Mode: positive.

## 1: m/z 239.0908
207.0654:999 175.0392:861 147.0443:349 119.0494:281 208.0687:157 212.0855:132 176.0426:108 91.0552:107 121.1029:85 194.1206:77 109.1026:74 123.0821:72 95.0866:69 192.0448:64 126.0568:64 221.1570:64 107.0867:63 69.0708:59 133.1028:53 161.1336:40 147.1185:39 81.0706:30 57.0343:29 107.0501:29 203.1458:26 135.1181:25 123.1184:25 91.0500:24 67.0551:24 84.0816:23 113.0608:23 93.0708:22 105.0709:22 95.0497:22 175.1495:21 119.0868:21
Mass differences fit CH4O to 207.0654. Assigned ions: 207.0654 C11H11O4+, 175.0392 C10H7O3+, 147.0443 C9H7O2+. [M+H]+ of C12H14O5, probably Methyl sinapate, COC(=O)C=Cc1cc(OC)c(O)c(OC)c1. Class: Cinnamic acids and derivatives. Confidence 0.72. It comes off at 210 s.
Ranked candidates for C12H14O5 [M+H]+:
- Methyl sinapate, COC(=O)C=Cc1cc(OC)c(O)c(OC)c1 72%
- methyl 5-hydroxy-4-methoxy-2-(1-methoxyethenyl)benzoate, C=C(OC)c1cc(OC)c(O)cc1C(=O)OC 7%
- something else 21%

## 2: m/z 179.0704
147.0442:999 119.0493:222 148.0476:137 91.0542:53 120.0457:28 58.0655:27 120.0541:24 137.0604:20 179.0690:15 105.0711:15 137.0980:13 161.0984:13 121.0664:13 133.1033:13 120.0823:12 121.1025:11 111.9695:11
Mass differences fit CH4O to 147.0442, C2H4O2 to 119.0493. Fragments: 147.0442 C9H7O2+, 119.0493 C8H7O+, 91.0542 C7H7+. [M+H]+ of C10H10O3; best candidate, uncertain: Methyl 4-hydroxycinnamate, COC(=O)C=Cc1ccc(O)cc1. Class: Cinnamic acids and derivatives. Confidence 0.66. It comes off at 206 s.
Ranked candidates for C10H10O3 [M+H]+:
- Methyl 4-hydroxycinnamate, COC(=O)C=Cc1ccc(O)cc1 66%
- methyl (2E)-3-(3-hydroxyphenyl)acrylate, COC(=O)C=Cc1cccc(O)c1 4%
- something else 30%

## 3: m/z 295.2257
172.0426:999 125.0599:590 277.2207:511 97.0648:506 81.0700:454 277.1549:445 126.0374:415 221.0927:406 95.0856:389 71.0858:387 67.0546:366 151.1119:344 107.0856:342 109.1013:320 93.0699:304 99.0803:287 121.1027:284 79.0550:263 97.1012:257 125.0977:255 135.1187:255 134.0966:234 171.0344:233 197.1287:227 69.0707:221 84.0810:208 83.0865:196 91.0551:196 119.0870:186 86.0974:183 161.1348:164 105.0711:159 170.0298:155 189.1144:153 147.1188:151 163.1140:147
Small ions: 107.0856 C8H11+, 95.0856 C7H11+, 81.0700 C6H9+, 71.0858 C5H11+, 67.0546 C5H7+. It comes off at 212 s.

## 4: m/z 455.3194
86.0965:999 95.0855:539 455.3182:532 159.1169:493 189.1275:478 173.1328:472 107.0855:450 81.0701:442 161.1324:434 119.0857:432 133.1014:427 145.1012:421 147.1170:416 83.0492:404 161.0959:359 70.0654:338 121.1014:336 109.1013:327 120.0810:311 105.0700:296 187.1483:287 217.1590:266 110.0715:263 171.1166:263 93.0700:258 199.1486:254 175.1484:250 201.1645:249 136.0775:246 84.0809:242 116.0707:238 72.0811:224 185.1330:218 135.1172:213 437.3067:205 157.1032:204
Mass differences fit H2O to 437.3067. Small ions: 173.1328 C13H17+, 159.1169 C12H15+, 107.0855 C8H11+, 95.0855 C7H11+, 86.0965 C5H12N+. Candidate ion formulas, none certain: C23H43N4O5+ (score 0.09, explains 100%). It comes off at 211 s.

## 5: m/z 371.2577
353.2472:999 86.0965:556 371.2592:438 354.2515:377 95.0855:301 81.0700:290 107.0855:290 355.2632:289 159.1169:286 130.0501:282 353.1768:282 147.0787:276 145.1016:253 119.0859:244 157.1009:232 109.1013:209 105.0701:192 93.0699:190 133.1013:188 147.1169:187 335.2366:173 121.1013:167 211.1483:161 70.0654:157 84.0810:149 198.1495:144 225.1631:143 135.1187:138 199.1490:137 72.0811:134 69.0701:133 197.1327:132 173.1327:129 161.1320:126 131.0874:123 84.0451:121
Mass differences fit H2O to 353.2472, 2 H2O to 335.2366. Small ions: 159.1169 C12H15+, 107.0855 C8H11+, 95.0855 C7H11+, 86.0965 C5H12N+, 81.0700 C6H9+. It comes off at 206 s.

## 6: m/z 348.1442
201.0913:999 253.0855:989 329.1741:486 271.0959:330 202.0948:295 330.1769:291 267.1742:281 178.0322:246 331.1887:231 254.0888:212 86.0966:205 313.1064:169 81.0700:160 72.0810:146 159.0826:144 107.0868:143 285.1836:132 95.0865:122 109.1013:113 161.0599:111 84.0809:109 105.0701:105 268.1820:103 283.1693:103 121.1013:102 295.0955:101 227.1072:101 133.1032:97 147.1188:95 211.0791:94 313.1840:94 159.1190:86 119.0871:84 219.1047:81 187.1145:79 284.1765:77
Mass differences fit H2O + NH3 to 313.1064. Peaks explained: 253.0855 C16H13O3+, 201.0913 C13H13O2+. Tentative composition C18H22NO6+. Confidence 0.87. It comes off at 206 s.

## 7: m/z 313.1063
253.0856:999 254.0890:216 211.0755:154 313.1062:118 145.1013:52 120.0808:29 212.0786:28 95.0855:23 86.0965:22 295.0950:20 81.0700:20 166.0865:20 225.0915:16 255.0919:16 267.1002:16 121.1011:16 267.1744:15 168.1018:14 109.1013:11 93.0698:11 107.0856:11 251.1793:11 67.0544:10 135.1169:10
Mass differences fit C2H4O2 to 253.0856. Fragments: 253.0856 C16H13O3+, 211.0755 C14H11O2+, 145.1013 C11H13+. Tentative composition C18H17O5+. Confidence 0.63. It comes off at 205 s.
Ranked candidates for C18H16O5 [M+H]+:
- Combretastatin D-1, O=C1CCc2ccc(O)c(c2)Oc2ccc(cc2)C2OC2CO1 26%
- O=C1CCc2ccc(O)c(c2)Oc2cccc(c2)C2OC2CO1 4%
- something else 70%

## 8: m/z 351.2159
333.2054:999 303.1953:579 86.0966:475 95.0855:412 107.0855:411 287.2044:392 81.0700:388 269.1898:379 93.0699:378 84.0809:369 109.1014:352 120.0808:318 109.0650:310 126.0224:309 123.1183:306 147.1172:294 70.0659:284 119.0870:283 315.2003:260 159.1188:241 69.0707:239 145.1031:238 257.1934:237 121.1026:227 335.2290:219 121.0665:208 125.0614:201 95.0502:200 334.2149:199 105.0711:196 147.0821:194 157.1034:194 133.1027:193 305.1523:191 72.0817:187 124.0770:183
Mass differences fit H2O to 333.2054. Small ions: 107.0855 C8H11+, 95.0855 C7H11+, 93.0699 C7H9+, 86.0966 C5H12N+, 81.0700 C6H9+. It comes off at 210 s.

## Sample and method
Species: Mus musculus
Acquired on: Q-Exactive
Preparation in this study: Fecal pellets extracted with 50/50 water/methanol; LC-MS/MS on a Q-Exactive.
This injection: material: feces; time: collection 1; treatment: room air control; extract: 50/50 water/methanol; genotype: LDLR knockout; dose: 8 weeks; setting: On counter; cage: 4; medium: high-fat diet; latitude and longitude as deposited: 32.84 N, 117.26 W
Study: Mouse Fecal Metabolites
Keywords: Mouse, Fecal, Feces
